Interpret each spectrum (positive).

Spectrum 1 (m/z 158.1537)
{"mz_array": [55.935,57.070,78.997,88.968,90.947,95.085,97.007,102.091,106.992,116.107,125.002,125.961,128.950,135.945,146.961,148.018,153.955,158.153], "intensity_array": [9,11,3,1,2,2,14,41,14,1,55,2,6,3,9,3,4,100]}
C9H20NO+; most likely C9H19NO as [M+H]+. No structure assigned. RT = 556 s

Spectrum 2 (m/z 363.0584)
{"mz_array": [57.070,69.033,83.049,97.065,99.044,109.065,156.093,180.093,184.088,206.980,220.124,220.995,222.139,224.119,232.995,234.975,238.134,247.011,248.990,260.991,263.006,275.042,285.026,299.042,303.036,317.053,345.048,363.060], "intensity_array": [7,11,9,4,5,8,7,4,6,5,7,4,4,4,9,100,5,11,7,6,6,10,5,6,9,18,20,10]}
C18H20BrO3+; most likely C18H19BrO3 as [M+H]+. No structure assigned. (p = 0.81). RT = 550 s

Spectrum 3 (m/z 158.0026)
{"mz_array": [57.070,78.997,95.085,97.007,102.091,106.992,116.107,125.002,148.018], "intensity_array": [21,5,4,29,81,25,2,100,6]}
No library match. Formula: undetermined. RT = 555 s

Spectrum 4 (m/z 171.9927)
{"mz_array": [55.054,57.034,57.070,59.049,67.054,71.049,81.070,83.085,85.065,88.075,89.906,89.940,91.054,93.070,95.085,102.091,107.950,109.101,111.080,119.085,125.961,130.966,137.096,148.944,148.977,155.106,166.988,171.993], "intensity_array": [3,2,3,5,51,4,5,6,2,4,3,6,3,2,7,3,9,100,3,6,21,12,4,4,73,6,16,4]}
Reads as inorganic or metal-containing ion. A better scan would help confirm this. (p = 0.78). RT = 554 s

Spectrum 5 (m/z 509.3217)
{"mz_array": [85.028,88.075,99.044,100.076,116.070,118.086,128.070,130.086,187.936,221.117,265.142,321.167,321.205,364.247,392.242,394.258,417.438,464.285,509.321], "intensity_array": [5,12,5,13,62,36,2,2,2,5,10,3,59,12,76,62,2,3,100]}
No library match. Tentative formulas, best first: C27H45N2O7+ (91% of fragment height). RT = 554 s

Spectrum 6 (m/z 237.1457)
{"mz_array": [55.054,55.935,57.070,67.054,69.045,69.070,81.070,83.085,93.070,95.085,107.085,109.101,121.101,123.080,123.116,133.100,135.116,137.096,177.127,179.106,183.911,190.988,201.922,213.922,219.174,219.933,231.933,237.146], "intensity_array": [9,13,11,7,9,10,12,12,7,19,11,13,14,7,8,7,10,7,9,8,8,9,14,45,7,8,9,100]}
C12H22NaO3+; most likely C12H22O3 as [M+Na]+. No structure assigned. A better scan would help confirm this. (p = 0.73). RT = 565 s

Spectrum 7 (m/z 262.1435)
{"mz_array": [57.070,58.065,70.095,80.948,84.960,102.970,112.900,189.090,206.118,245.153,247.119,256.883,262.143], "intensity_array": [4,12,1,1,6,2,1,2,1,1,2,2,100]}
Ion formula probably C15H20NO3+. (p = 0.77). RT = 545 s

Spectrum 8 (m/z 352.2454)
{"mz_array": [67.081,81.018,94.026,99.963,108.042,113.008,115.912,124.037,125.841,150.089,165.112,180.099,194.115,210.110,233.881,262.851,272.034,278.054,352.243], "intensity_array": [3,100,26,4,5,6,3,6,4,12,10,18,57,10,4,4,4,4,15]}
C18H35NNaO4+; most likely C18H35NO4 as [M+Na]+. No structure assigned. (p = 0.76). RT = 543 s.
Chance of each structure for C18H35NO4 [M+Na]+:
CCCCCCCCC1OOC(CCCCCCCC(N)=O)O1 (in silico) 0.19
other 0.81

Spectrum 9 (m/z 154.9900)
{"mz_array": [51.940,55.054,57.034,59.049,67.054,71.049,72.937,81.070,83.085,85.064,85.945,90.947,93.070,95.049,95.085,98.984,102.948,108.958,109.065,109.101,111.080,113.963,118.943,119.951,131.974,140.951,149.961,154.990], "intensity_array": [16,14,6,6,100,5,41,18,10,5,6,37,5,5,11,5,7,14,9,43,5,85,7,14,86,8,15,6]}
Likely iron adduct ion: FeC4H7N2O+. (p = 0.96). RT = 550 s

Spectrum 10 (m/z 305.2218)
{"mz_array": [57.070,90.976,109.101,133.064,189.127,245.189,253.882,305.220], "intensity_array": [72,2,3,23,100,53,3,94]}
C18H29N2O2+; most likely C18H28N2O2 as [M+H]+. No structure assigned. (p = 0.77). RT = 548 s

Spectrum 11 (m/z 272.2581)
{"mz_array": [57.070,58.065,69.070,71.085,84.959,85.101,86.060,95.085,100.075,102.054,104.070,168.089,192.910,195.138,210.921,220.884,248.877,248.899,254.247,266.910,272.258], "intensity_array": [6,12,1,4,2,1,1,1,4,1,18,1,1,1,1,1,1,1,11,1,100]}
Fragments: 104.070 C4H10NO2+, 58.065 C3H8N+. Tentatively 2-(Dodecyldimethylammonio)acetate, CCCCCCCCCCCC[N+](C)(C)CC(=O)[O-] or a related isomer (C16H33NO2, [M+H]+). Likely class: Carboxylic acids and derivatives. (p = 0.62). RT = 545 s.
Chance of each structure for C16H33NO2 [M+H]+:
2-(Dodecyldimethylammonio)acetate, CCCCCCCCCCCC[N+](C)(C)CC(=O)[O-] 0.62
other 0.38

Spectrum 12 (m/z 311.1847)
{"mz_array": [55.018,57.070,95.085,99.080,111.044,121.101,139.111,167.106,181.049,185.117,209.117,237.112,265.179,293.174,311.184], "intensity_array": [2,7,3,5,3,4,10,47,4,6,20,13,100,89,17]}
Ion formula probably C17H27O5+. A better scan would help confirm this. (p = 0.78). RT = 557 s

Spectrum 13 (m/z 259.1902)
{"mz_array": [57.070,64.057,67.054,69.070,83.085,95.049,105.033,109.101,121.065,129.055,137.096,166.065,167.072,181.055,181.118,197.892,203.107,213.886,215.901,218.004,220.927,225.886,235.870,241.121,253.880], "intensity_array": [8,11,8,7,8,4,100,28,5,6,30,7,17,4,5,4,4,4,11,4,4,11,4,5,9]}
Ion formula probably C14H27O4+. (p = 0.86). RT = 551 s.
Chance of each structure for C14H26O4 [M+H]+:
Tetradecanedioic acid, O=C(O)CCCCCCCCCCCCC(=O)O 0.26
2-methylpropoxymethyl 2,5-diethyloxolane-3-carboxylate, CCC1CC(C(=O)OCOCC(C)C)C(CC)O1 0.03
butoxymethyl 2,5-diethyloxolane-3-carboxylate, CCCCOCOC(=O)C1CC(CC)OC1CC 0.03
other 0.68

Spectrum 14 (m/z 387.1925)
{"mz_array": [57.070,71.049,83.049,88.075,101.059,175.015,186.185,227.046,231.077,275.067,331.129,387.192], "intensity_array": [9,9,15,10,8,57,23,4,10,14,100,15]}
Ion formula probably C21H27N2O5+. (p = 0.75). RT = 561 s

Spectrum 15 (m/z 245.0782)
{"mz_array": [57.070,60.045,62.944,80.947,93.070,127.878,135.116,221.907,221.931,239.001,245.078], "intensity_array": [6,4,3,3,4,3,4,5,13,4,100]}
Ion formula probably C12H14NaO4+. A better scan would help confirm this. RT = 547 s

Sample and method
Run type: blank
Method: laboratory 16
Data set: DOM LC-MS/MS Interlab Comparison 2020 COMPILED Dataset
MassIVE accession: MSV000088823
